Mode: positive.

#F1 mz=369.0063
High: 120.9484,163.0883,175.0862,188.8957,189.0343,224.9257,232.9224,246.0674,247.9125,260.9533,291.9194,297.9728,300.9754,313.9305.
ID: Reads as inorganic or metal-containing ion. Retention time: 182 s.

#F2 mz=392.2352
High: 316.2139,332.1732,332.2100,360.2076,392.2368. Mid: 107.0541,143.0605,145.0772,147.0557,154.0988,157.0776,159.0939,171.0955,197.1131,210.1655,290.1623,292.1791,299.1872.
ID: Precursor loses CH4O to 360.2076. Fragments with one fitting formula: 143.0605 C9H7N2+. No confident formula. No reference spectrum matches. Retention time: 191 s.

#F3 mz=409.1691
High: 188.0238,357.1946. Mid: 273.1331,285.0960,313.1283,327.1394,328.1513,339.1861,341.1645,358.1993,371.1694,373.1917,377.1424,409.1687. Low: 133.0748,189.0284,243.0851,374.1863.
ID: Precursor loses CH4O to 377.1424, HCl to 373.1917. No confident formula. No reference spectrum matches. Retention time: 234 s.

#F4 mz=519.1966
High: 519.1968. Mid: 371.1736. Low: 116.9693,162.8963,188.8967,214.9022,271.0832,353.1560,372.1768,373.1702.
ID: Candidate ion formulas, none certain: C20H36KN2O11+ 0.11. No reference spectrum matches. Retention time: 371 s.

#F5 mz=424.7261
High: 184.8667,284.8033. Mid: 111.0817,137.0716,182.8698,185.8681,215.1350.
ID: Reads as inorganic or metal-containing ion. Retention time: 540 s.

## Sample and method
Instrument: maXis
Preparation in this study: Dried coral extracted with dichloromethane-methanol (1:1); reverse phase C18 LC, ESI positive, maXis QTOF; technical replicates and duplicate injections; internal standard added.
Method: C18 reverse phase, ESI positive, maXis
Extract: dichloromethane-methanol (1:1)
Run type: standard
Material: cembrane diterpene reference compounds
Study: Sarcophyton coral samples from Palau
Keywords: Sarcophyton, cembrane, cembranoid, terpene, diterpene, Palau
